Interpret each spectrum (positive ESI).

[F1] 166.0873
intense (>30%)	103.0549 [C8H7+] / 120.0820 [C8H10N+]
moderate (5-30%)	104.0577 / 119.0732 / 121.0856
faint (<5%)	91.0556 [C7H7+] / 93.0684 / 102.0473 / 118.0658
Assignment: Tentatively Phenylalanine, NC(Cc1ccccc1)C(=O)O or a related isomer (C9H11NO2, [M+H]+). Confidence 0.53. Eluted at 36 s.
Ranked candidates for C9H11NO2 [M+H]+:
  Phenylalanine, NC(Cc1ccccc1)C(=O)O (0.36)
  something else (0.64)

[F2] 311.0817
intense (>30%)	108.0460 / 156.0121 [C6H6NO2S+] / 156.0777 [C6H10N3O2+]
moderate (5-30%)	92.0508 [C6H6N+] / 154.0618 [C6H8N3O2+] / 155.0694 [C8H11O3+] / 157.0823 / 173.0587 / 218.0226 [C6H8N3O4S+] / 245.1037 [C12H13N4O2+] / 311.0802 [C12H15N4O4S+ precursor]
faint (<5%)	109.0497 / 127.0512 / 139.0374 / 141.0544 [C7H9O3+] / 157.0151 / 230.0800
Assignment: [M+H]+ of C12H14N4O4S, probably Sulfadimethoxine, COc1cc(NS(=O)(=O)c2ccc(N)cc2)nc(OC)n1. Likely class: Benzene and substituted derivatives. Confidence 0.79. Eluted at 270 s.
Ranked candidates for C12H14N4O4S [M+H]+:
  Sulfadimethoxine, COc1cc(NS(=O)(=O)c2ccc(N)cc2)nc(OC)n1 (0.79)
  sulphamoprine, COc1cc(OC)nc(NS(=O)(=O)c2ccc(N)cc2)n1 (0.09)
  Sulfadoxine, COc1ncnc(NS(=O)(=O)c2ccc(N)cc2)c1OC (0.05)
  something else (0.07)

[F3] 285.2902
intense (>30%)	240.2320 [C15H30NO+]
moderate (5-30%)	183.1760 [C12H23O+] / 241.2345 / 285.2924 [C17H37N2O+ precursor]
faint (<5%)	109.1031 / 184.1810
Assignment: [M+H]+ of C17H36N2O; probably N-[3-(Dimethylamino)propyl]dodecanamide, CCCCCCCCCCCC(=O)NCCCN(C)C or a near isomer. Likely class: Fatty Acyls. Confidence 0.90. Eluted at 366 s.
Ranked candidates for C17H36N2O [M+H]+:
  N-[3-(Dimethylamino)propyl]dodecanamide, CCCCCCCCCCCC(=O)NCCCN(C)C (0.90)
  something else (0.10)

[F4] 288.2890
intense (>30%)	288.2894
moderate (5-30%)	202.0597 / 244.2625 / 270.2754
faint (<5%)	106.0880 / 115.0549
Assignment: Ion formula probably C17H38NO2+. A better scan would help confirm this. Eluted at 390 s.

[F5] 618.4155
intense (>30%)	618.4154 [C30H61NNaO10+ precursor]
faint (<5%)	199.1676 [C12H23O2+] / 226.2141 [C14H28NO+]
Assignment: Ion C30H61NNaO10+, likely [M+Na]+ of C30H61NO10; structure open. Another ion of the same compound would help confirm this. Confidence 0.78. Eluted at 419 s.

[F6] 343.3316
intense (>30%)	255.2321 [C16H31O2+] / 282.2786 [C18H36NO+]
moderate (5-30%)	256.2360 / 283.2820 / 326.3028 [C20H40NO2+]
faint (<5%)	327.3075 / 343.3317 [C20H43N2O2+ precursor]
Assignment: Ion C20H43N2O2+, likely [M+H]+ of C20H42N2O2; structure open. Confidence 0.96. Eluted at 446 s.
Ranked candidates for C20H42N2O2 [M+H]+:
  N-[2-(2-hydroxyethylamino)ethyl]hexadecanamide, CCCCCCCCCCCCCCCC(=O)NCCNCCO (0.30)
  CCCCCCCCCCCCCCCC(=O)N(CCN)CCO (in silico) (0.09)
  something else (0.61)

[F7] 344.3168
intense (>30%)	255.2326 [C16H31O2+] / 282.2792 [C18H36NO+]
moderate (5-30%)	256.2348 / 283.2828 / 326.3051 [C20H40NO2+]
faint (<5%)	284.2856 / 327.3076 / 344.3166 [C20H42NO3+ precursor]
Assignment: Ion formula probably C20H42NO3+. Confidence 0.74. Eluted at 447 s.

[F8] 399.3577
intense (>30%)	296.2954 [C19H38NO+]
moderate (5-30%)	297.2982
Assignment: [M+H]+ of C23H46N2O3; probably pendecamaine, CCCCCCCCCCCCCCCC(=O)NCCC[N+](C)(C)CC(=O)[O-] or a near isomer. Likely class: Carboxylic acids and derivatives. Confidence 0.80. Eluted at 458 s.
Ranked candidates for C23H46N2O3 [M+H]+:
  pendecamaine, CCCCCCCCCCCCCCCC(=O)NCCC[N+](C)(C)CC(=O)[O-] (0.80)
  something else (0.20)

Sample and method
Species named by the depositors: Homo sapiens
Instrument: maXis
Health: no asthma
Material: child mattress dust
Dataset: Mattress Dust
